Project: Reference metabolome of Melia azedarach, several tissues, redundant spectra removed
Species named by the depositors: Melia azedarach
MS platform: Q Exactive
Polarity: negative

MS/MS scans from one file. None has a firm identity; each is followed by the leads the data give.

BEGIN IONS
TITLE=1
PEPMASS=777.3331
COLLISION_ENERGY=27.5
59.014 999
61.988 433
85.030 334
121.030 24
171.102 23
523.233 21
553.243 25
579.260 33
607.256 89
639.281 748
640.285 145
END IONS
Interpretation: Best ion formula, uncertain: C39H53O16-.
Annotated peaks: 59.014: C2H3O2- | 85.030: C4H5O2- | 639.281: C35H43O11-

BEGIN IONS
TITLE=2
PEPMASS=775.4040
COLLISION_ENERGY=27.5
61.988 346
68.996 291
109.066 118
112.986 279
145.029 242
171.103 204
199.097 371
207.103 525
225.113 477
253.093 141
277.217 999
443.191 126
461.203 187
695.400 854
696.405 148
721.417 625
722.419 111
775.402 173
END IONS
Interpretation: Fragments with one fitting formula: 109.066 C7H9O-. No formula scored well. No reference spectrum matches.

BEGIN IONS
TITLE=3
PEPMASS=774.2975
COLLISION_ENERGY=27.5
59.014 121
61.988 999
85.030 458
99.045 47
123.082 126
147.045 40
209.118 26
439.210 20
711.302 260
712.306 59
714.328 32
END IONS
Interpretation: Fragments with one fitting formula: 123.082 C8H11O-, 85.030 C4H5O2-, 59.014 C2H3O2-. No formula scored well. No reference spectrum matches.

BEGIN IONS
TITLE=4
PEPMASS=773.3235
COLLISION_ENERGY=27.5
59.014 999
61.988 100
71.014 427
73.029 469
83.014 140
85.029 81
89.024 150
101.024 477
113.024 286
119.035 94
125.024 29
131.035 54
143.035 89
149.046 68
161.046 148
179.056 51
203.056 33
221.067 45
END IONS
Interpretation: C36H53O18-; most likely C35H52O16 as [M+HCOO]-. No structure assigned.
Annotated peaks: 59.014: C2H3O2- | 71.014: C3H3O2- | 73.029: C3H5O2- | 83.014: C4H3O2- | 85.029: C4H5O2- | 89.024: C3H5O3- | 101.024: C4H5O3- | 113.024: C5H5O3- | 119.035: C4H7O4- | 131.035: C5H7O4- | 143.035: C6H7O4- | 149.046: C5H9O5- | 161.046: C6H9O5- | 179.056: C6H11O6- | 221.067: C8H13O7-

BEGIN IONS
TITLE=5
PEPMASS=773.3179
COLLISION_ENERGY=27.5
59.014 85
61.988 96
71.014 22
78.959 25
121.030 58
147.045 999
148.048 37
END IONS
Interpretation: Best ion formula, uncertain: C43H49O13-.
Annotated peaks: 59.014: C2H3O2- | 121.030: C7H5O2- | 147.045: C9H7O2-
Ranked candidates for C42H48O11 [M+HCOO]-: Taxuspine A, C=C1C(OC(=O)C=Cc2ccccc2)CC(OC(C)=O)C2(C)C1CC1(C(C)(C)O)CC(OC(C)=O)C(C)=C1C(OC(=O)c1ccccc1)C2OC(C)=O: 0.26 | none of these: 0.74

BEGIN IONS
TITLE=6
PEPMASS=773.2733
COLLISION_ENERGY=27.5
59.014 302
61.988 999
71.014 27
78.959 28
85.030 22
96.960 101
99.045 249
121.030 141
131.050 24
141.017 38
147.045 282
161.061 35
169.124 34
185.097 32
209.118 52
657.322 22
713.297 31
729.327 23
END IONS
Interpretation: Fragments with one fitting formula: 99.045 C5H7O2-, 59.014 C2H3O2-. No formula scored well. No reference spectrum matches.

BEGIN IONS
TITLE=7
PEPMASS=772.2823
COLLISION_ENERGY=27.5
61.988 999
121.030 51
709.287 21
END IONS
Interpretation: Best ion formula, uncertain: C38H46NO16-.
Annotated peaks: 121.030: C7H5O2-

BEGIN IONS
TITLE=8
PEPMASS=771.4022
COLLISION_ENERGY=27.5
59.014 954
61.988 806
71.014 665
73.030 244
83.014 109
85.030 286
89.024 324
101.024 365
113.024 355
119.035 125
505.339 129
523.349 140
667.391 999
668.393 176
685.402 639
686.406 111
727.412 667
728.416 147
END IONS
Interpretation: Best ion formula, uncertain: C35H63O18-.
Annotated peaks: 59.014: C2H3O2- | 71.014: C3H3O2- | 73.030: C3H5O2- | 83.014: C4H3O2- | 85.030: C4H5O2- | 89.024: C3H5O3- | 101.024: C4H5O3- | 113.024: C5H5O3- | 119.035: C4H7O4- | 505.339: C26H49O9- | 523.349: C26H51O10- | 667.391: C32H59O14- | 685.402: C32H61O15- (C3H2O3 lost) | 727.412: C34H63O16- (CO2 lost)

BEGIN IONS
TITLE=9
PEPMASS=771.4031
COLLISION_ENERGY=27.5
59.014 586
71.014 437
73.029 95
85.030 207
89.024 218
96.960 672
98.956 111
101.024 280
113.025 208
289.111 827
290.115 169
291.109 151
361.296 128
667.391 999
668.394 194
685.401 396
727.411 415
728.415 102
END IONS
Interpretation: C35H63O18-; most likely C35H64O18 as [M-H]-. No structure assigned.

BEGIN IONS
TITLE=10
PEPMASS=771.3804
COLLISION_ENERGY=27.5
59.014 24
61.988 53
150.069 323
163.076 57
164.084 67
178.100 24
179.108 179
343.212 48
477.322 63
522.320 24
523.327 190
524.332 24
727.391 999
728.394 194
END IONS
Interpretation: Best ion formula, uncertain: C38H59O16-.
Annotated peaks: 150.069: C9H10O2-• | 163.076: C10H11O2- | 179.108: C11H15O2- | 477.322: C28H45O6- | 727.391: C37H59O14- (CO2 lost)

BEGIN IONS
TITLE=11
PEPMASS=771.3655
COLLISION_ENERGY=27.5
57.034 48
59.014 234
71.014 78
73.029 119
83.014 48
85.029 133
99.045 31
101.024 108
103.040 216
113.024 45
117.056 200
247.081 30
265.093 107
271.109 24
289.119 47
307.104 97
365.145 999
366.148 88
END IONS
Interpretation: Fragments with one fitting formula: 117.056 C5H9O3-, 103.040 C4H7O3-, 101.024 C4H5O3-, 85.029 C4H5O2-, 73.029 C3H5O2-, 71.014 C3H3O2-, 59.014 C2H3O2-. No formula scored well. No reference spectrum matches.

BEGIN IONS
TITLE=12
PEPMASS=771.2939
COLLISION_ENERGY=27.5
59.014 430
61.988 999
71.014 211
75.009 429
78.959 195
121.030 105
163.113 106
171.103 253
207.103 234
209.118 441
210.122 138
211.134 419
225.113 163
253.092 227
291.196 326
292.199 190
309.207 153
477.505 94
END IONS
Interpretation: Fragments with one fitting formula: 163.113 C11H15O-, 75.009 C2H3O3-, 71.014 C3H3O2-, 59.014 C2H3O2-. No formula scored well. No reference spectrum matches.

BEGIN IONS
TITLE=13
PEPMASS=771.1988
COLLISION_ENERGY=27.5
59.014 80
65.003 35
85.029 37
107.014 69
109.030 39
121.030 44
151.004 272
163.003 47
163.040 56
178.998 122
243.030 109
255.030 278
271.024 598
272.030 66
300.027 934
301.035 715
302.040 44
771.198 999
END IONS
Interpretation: Ion formula C33H39O21-; adduct and structure open.

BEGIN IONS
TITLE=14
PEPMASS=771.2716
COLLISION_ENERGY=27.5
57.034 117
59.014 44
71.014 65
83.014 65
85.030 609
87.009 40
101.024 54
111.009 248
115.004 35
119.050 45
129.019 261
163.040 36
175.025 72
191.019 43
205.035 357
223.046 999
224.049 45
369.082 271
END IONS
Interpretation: Best ion formula, uncertain: C35H47O19-.
Annotated peaks: 57.034: C3H5O- | 59.014: C2H3O2- | 71.014: C3H3O2- | 83.014: C4H3O2- | 85.030: C4H5O2- | 87.009: C3H3O3- | 101.024: C4H5O3- | 111.009: C5H3O3- | 119.050: C8H7O- | 129.019: C5H5O4- | 175.025: C6H7O6- | 205.035: C7H9O7- | 223.046: C7H11O8-

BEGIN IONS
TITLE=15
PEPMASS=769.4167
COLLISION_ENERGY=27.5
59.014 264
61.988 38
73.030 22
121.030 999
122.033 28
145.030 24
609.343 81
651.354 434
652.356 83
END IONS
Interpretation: Best ion formula, uncertain: C43H61O12-.
Annotated peaks: 59.014: C2H3O2- | 121.030: C7H5O2- | 609.343: C36H49O8- | 651.354: C38H51O9-

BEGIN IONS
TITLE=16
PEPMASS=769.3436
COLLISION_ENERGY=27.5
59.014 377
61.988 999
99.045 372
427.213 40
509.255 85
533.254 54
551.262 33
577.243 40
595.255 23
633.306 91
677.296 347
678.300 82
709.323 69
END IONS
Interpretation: Ion formula C41H53O14-; adduct and structure open.

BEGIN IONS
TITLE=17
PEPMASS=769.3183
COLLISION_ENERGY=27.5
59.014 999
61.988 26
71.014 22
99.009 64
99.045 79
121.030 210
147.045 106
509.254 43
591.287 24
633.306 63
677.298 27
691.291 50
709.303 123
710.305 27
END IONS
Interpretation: Fragments with one fitting formula: 99.045 C5H7O2-, 99.009 C4H3O3-, 59.014 C2H3O2-. No formula scored well. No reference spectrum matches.

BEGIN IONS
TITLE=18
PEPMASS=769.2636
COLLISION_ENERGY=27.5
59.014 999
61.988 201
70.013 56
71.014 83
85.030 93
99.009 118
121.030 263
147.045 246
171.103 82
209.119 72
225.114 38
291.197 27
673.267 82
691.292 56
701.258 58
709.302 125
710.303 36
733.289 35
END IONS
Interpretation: Fragments with one fitting formula: 171.103 C9H15O3-, 99.009 C4H3O3-, 85.030 C4H5O2-, 71.014 C3H3O2-, 59.014 C2H3O2-. No formula scored well. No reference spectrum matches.

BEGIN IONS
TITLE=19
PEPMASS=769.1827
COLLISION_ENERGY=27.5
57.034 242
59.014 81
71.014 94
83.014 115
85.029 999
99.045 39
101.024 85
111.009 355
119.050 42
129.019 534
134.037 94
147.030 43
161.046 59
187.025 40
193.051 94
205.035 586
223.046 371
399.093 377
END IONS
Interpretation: Fragments with one fitting formula: 111.009 C5H3O3-, 101.024 C4H5O3-, 85.029 C4H5O2-, 83.014 C4H3O2-, 71.014 C3H3O2-, 59.014 C2H3O2-, 57.034 C3H5O-. No formula scored well. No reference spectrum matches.

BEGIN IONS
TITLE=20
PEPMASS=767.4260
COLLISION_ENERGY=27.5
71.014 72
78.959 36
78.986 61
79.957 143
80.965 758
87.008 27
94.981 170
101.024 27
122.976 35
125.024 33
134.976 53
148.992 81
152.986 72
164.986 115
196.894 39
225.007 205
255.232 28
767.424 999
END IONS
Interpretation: A weak lead: SQDG 28:1;O2, C37H68O14S, [M-H]-.
Annotated peaks: 71.014: C3H3O2- | 78.986: CH3O2S- | 80.965: HO3S- | 94.981: CH3O3S- | 122.976: C2H3O4S- | 125.024: C6H5O3- | 134.976: C3H3O4S- | 148.992: C4H5O4S- | 152.986: C3H5O5S- | 164.986: C4H5O5S- | 225.007: C6H9O7S- | 767.424: C37H67O14S- (precursor)

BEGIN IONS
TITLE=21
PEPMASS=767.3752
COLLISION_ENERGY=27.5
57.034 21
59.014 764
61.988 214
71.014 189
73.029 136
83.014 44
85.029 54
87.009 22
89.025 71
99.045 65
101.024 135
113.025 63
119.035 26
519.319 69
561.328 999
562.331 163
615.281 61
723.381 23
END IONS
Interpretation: Fragments with one fitting formula: 113.025 C5H5O3-, 101.024 C4H5O3-, 99.045 C5H7O2-, 89.025 C3H5O3-, 85.029 C4H5O2-, 73.029 C3H5O2-, 71.014 C3H3O2-, 59.014 C2H3O2-. No formula scored well. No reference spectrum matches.

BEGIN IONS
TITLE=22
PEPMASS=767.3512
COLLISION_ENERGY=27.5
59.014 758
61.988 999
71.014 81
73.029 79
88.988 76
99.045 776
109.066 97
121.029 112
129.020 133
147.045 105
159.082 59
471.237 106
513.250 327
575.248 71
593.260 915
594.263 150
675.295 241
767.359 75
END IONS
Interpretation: Fragments with one fitting formula: 129.020 C5H5O4-, 121.029 C7H5O2-, 109.066 C7H9O-, 99.045 C5H7O2-, 73.029 C3H5O2-, 71.014 C3H3O2-, 59.014 C2H3O2-. No formula scored well. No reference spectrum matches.

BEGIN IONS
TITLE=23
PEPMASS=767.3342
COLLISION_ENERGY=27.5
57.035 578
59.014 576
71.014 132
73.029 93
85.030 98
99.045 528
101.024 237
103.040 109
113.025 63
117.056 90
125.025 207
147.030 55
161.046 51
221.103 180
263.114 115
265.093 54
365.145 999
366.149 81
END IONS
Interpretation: Best ion formula, uncertain: C34H55O19-.
Annotated peaks: 57.035: C3H5O- | 59.014: C2H3O2- | 71.014: C3H3O2- | 73.029: C3H5O2- | 85.030: C4H5O2- | 99.045: C5H7O2- | 101.024: C4H5O3- | 103.040: C4H7O3- | 113.025: C5H5O3- | 117.056: C5H9O3- | 125.025: C6H5O3- | 147.030: C5H7O5- | 161.046: C6H9O5- | 221.103: C9H17O6- | 263.114: C11H19O7- | 265.093: C10H17O8- | 365.145: C15H25O10-

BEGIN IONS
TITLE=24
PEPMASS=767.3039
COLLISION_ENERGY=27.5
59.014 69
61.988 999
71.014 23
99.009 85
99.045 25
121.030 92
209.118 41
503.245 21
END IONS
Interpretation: Best ion formula, uncertain: C39H47N2O14-.
Annotated peaks: 59.014: C2H3O2- | 99.009: C4H3O3- | 121.030: C7H5O2- | 209.118: C12H17O3-

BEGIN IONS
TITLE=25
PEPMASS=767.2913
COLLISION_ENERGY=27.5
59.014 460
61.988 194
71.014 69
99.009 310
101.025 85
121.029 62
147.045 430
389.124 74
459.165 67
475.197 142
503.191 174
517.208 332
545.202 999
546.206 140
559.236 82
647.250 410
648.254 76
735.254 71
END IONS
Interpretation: Fragments with one fitting formula: 121.029 C7H5O2-, 101.025 C4H5O3-, 99.009 C4H3O3-, 71.014 C3H3O2-, 59.014 C2H3O2-. No formula scored well. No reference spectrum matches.
